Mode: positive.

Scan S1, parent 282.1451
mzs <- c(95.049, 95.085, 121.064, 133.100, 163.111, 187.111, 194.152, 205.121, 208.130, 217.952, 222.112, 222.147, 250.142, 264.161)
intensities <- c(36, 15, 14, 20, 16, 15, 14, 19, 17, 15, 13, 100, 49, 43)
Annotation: By mass alone: 163.111 C11H15O+, 133.100 C10H13+, 121.064 C8H9O+, 95.085 C7H11+, 95.049 C6H7O+. RT 414 s.

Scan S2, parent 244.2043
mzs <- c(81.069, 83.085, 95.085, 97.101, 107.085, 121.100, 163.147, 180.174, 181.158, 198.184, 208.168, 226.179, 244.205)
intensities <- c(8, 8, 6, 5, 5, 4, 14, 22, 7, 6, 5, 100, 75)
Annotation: By mass alone: 163.147 C12H19+, 107.085 C8H11+, 97.101 C7H13+, 95.085 C7H11+, 83.085 C6H11+, 81.069 C6H9+. RT 415 s.

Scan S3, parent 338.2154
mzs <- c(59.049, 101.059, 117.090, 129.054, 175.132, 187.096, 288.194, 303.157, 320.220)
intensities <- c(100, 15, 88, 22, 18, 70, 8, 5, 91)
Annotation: By mass alone: 129.054 C6H9O3+, 117.090 C6H13O2+, 101.059 C5H9O2+, 59.049 C3H7O+. RT 418 s.

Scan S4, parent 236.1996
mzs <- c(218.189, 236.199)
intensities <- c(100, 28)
ion <- c("C15H24N+", "C15H26NO+ precursor")
Annotation: C15H26NO+; most likely C15H25NO as [M+H]+. No structure assigned. RT 419 s.

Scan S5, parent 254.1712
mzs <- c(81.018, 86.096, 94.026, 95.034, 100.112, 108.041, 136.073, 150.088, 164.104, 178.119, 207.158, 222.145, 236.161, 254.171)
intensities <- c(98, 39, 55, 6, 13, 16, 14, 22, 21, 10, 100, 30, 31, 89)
ion <- c(NA, "C5H12N+", "C3H5NNaO+", NA, "C6H14N+", "C4H7NNaO+", "C6H11NNaO+", "C7H13NNaO+", "C8H15NNaO+", "C9H17NNaO+", NA, "C11H21NNaO2+", "C12H23NNaO2+", "C12H25NNaO3+ precursor")
Annotation: Best ion formula, uncertain: C12H25NNaO3+. RT 419 s.

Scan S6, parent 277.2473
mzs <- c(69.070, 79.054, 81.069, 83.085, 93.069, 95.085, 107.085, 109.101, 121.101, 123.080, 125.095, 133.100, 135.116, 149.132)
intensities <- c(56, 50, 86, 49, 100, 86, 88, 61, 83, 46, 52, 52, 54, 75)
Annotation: By mass alone: 69.070 C5H9+. Tentative formulas, best first: C14H33N2O3+ 0.36. RT 421 s.

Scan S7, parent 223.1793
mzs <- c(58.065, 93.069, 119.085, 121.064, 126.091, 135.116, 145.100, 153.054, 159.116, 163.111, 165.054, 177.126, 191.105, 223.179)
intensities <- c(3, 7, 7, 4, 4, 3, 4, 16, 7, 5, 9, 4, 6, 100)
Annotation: By mass alone: 163.111 C11H15O+, 135.116 C10H15+, 126.091 C7H12NO+, 121.064 C8H9O+, 119.085 C9H11+, 93.069 C7H9+, 58.065 C3H8N+. RT 425 s.

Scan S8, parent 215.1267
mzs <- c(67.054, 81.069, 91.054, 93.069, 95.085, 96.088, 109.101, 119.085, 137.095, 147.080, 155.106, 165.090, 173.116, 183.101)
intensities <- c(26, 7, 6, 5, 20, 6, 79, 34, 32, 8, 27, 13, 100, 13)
ion <- c("C5H7+", "C6H9+", "C7H7+", "C7H9+", "C7H11+", NA, "C8H13+", "C9H11+", "C9H13O+", "C10H11O+", "C9H15O2+", "C10H13O2+", "C9H17O3+", "C10H15O3+")
Annotation: C11H19O4+; most likely C11H18O4 as [M+H]+. No structure assigned. RT 427 s.

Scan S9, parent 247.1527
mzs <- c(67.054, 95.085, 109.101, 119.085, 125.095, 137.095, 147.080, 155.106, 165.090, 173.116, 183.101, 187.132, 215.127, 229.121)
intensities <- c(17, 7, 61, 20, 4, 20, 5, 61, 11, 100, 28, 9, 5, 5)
ion <- c("C5H7+", "C7H11+", "C8H13+", "C9H11+", "C8H13O+", "C9H13O+", "C10H11O+", "C9H15O2+", "C10H13O2+", "C9H17O3+", "C10H15O3+", "C10H19O3+", "C11H19O4+", NA)
Annotation: Tentatively dimethyl 2-hydroxydecanedioate, COC(=O)CCCCCCCC(O)C(=O)OC or a related isomer (C12H22O5, [M+H]+). RT 427 s.
Candidates for C12H22O5 [M+H]+, with the chance of each: dimethyl 2-hydroxydecanedioate, COC(=O)CCCCCCCC(O)C(=O)OC (0.19) | something else (0.81)

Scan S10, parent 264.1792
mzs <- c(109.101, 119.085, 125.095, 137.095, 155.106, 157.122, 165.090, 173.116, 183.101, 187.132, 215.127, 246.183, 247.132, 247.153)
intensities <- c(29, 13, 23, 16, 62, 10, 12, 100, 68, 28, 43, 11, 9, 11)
ion <- c("C8H13+", "C9H11+", "C8H13O+", "C9H13O+", "C9H15O2+", "C9H17O2+", "C10H13O2+", "C9H17O3+", "C10H15O3+", "C10H19O3+", "C11H19O4+", NA, NA, "C12H23O5+")
Annotation: Tentatively dimethyl 2-hydroxydecanedioate, COC(=O)CCCCCCCC(O)C(=O)OC or a related isomer (C12H22O5, [M+NH4]+). RT 428 s.
Candidates for C12H22O5 [M+NH4]+, with the chance of each: dimethyl 2-hydroxydecanedioate, COC(=O)CCCCCCCC(O)C(=O)OC (0.43) | dimethyl 2-methoxynonanedioate, COC(=O)CCCCCCC(OC)C(=O)OC (0.04) | something else (0.53)

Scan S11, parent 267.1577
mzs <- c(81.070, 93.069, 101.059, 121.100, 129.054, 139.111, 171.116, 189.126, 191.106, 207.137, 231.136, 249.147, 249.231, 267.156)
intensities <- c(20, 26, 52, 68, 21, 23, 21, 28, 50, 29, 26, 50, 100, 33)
ion <- c(NA, "C7H9+", "C5H9O2+", "C9H13+", "C6H9O3+", "C9H15O+", "C13H15+", "C13H17O+", "C12H15O2+", "C13H19O2+", "C15H19O2+", "C15H21O3+", NA, "C15H23O4+ precursor")
Annotation: Composition C15H23O4+; not identified further. RT 429 s.

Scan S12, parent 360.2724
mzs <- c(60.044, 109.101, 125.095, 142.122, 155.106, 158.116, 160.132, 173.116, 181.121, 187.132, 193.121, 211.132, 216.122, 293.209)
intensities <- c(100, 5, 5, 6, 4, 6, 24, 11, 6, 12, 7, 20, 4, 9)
ion <- c("C2H6NO+", "C8H13+", "C8H13O+", "C8H16NO+", "C9H15O2+", "C8H16NO2+", "C8H18NO2+", "C9H17O3+", "C11H17O2+", "C10H19O3+", "C12H17O2+", NA, "C10H18NO4+", "C18H29O3+")
Annotation: C19H38NO5+; most likely C19H37NO5 as [M+H]+. No structure assigned. RT 432 s.

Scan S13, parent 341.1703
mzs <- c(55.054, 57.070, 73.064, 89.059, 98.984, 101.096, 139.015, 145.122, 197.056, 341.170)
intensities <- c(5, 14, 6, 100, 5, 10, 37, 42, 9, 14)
ion <- c("C4H7+", "C4H9+", "C4H9O+", "C4H9O2+", "H4O4P+", "C6H13O+", "C3H8O4P+", "C8H17O2+", "C6H14O5P+", "C14H30O7P+ precursor")
Annotation: Best ion formula, uncertain: C14H30O7P+. RT 432 s.

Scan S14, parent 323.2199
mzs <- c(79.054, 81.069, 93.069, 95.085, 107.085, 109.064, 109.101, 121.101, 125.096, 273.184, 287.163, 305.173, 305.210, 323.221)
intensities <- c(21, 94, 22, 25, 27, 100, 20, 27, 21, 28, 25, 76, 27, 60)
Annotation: Mass differences fit H2O to 305.210. By mass alone: 125.096 C8H13O+, 121.101 C9H13+, 109.101 C8H13+, 109.064 C7H9O+, 107.085 C8H11+, 95.085 C7H11+, 93.069 C7H9+, 81.069 C6H9+, 79.054 C6H7+. RT 435 s.

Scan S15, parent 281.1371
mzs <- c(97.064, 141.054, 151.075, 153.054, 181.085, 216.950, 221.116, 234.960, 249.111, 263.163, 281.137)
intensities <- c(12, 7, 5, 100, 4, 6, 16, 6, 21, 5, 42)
ion <- c("C6H9O+", "C7H9O3+", "C9H11O2+", "C8H9O3+", "C10H13O3+", NA, "C13H17O3+", NA, "C14H17O4+", NA, "C15H21O5+ precursor")
Annotation: C15H21O5+; most likely C15H20O5 as [M+H]+. No structure assigned. RT 436 s.

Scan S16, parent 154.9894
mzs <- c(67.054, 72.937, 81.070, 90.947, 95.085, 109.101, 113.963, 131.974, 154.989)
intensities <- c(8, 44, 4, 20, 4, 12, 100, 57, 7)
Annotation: Likely inorganic or metal-containing ion. RT 439 s.

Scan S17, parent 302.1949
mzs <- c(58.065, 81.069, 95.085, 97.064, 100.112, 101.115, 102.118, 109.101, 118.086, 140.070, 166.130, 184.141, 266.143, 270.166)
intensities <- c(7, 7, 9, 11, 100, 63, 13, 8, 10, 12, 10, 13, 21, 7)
ion <- c("C3H8N+", "C6H9+", "C7H11+", "C6H9O+", "C6H14N+", NA, NA, "C8H13+", "C5H12NO2+", "C7H10NO2+", NA, NA, NA, NA)
Annotation: Best ion formula, uncertain: C15H28NO5+. RT 441 s.

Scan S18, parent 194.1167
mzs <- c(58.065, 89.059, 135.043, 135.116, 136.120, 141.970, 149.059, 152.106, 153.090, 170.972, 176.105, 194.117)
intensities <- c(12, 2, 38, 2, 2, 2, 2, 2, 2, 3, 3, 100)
ion <- c("C3H8N+", NA, "C8H7O2+", "C10H15+", NA, NA, "C9H9O2+", "C9H14NO+", "C9H13O2+", NA, "C11H14NO+", "C11H16NO2+ precursor")
Annotation: C11H16NO2+; most likely C11H15NO2 as [M+H]+. No structure assigned. RT 441 s.

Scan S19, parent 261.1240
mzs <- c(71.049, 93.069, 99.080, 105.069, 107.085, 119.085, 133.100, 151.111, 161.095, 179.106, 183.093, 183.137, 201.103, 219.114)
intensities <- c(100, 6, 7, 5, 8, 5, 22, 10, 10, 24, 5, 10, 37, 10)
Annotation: Mass differences fit C2H4O2 to 201.103. By mass alone: 151.111 C10H15O+, 133.100 C10H13+, 119.085 C9H11+, 107.085 C8H11+, 105.069 C8H9+, 99.080 C6H11O+, 93.069 C7H9+, 71.049 C4H7O+. Tentative formulas, best first: C12H22O4P+ 0.25. RT 442 s.

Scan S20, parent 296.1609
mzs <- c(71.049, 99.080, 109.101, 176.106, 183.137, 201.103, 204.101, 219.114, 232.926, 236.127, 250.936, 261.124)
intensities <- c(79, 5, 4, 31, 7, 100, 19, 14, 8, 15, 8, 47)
ion <- c("C4H7O+", "C6H11O+", "C8H13+", NA, "C11H19O2+", "C11H18ClO+", NA, "C11H20ClO2+", NA, NA, NA, "C13H22ClO3+")
Annotation: Best ion formula, uncertain: C13H27ClNO4+. This ion alone may not settle the call. RT 442 s.

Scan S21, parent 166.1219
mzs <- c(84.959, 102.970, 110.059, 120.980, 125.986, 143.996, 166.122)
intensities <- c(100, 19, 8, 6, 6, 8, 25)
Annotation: Best ion formula, uncertain: C10H16NO+. Much of the strong signal is not assigned to this ion. RT 442 s.

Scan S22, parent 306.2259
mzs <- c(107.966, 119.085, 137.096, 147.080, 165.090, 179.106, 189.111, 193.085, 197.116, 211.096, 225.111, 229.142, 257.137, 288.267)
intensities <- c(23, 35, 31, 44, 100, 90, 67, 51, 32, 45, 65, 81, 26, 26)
ion <- c(NA, "C9H11+", "C9H13O+", "C10H11O+", "C10H13O2+", NA, "C9H17O4+", NA, NA, NA, NA, "C12H21O4+", NA, NA)
Annotation: Best ion formula, uncertain: C15H32NO5+. This ion alone may not settle the call. RT 445 s.

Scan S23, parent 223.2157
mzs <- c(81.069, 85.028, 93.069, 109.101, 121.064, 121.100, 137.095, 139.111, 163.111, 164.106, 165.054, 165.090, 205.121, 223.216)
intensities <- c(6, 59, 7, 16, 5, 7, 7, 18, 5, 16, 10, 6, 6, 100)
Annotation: Composition C14H27N2+; not identified further. This scan alone may not settle the call. RT 446 s.

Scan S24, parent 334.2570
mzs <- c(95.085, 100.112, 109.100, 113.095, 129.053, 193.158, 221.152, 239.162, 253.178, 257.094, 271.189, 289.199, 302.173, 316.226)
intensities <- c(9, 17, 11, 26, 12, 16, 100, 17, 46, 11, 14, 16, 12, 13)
ion <- c("C7H11+", NA, "C8H13+", "C7H13O+", "C6H9O3+", NA, "C14H21O2+", "C14H23O3+", "C15H25O3+", NA, "C15H27O4+", "C15H29O5+", NA, NA)
Annotation: C17H36NO5+; most likely C17H32O5 as [M+NH4]+. No structure assigned. RT 448 s.

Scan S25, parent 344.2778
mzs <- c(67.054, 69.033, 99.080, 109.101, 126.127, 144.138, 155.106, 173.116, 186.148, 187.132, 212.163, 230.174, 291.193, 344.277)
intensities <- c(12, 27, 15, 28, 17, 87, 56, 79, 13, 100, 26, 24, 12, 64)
ion <- c("C5H7+", "C4H5O+", "C6H11O+", "C8H13+", "C8H16N+", "C8H18NO+", "C9H15O2+", "C9H17O3+", "C10H20NO2+", "C10H19O3+", "C12H22NO2+", "C12H24NO3+", NA, "C19H38NO4+ precursor")
Annotation: Best ion formula, uncertain: C19H38NO4+. RT 450 s.

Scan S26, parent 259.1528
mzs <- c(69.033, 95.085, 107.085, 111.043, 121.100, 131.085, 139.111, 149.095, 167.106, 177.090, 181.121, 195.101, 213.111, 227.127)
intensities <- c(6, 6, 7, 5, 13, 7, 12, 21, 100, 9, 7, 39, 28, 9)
ion <- c("C4H5O+", "C7H11+", "C8H11+", "C6H7O2+", "C9H13+", "C10H11+", "C9H15O+", "C10H13O+", "C10H15O2+", "C11H13O2+", "C11H17O2+", "C11H15O3+", "C11H17O4+", "C12H19O4+")
Annotation: Tentatively dimethyl 4-oxoundecanedioate, COC(=O)CCCCCCC(=O)CCC(=O)OC or a related isomer (C13H22O5, [M+H]+). RT 450 s.

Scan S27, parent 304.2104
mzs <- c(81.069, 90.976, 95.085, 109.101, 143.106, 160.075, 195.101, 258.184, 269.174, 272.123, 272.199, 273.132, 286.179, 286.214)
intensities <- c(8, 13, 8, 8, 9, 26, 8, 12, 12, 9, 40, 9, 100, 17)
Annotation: Composition C15H30NO5+; not identified further. This scan alone may not settle the call. RT 450 s.

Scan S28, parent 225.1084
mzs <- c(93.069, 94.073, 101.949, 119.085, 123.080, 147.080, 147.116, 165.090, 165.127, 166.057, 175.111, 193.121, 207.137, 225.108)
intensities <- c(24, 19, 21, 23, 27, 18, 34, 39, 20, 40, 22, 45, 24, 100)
ion <- c("C7H9+", NA, NA, "C9H11+", "C8H11O+", "C10H11O+", NA, "C10H13O2+", NA, NA, NA, NA, NA, "C10H18NaO4+ precursor")
Annotation: Best ion formula, uncertain: C10H18NaO4+. This scan alone may not settle the call. RT 452 s.

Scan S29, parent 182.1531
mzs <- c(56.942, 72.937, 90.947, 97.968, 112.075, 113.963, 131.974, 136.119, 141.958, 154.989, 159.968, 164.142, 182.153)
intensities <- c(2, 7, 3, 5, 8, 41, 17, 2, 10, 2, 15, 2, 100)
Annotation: Best ion formula, uncertain: C11H20NO+. This ion alone may not settle the call. RT 456 s.

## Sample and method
Source given for the study: environmental samples
Run details: extract: PPL solid-phase extraction; method: laboratory 30; material: algae extract
Title: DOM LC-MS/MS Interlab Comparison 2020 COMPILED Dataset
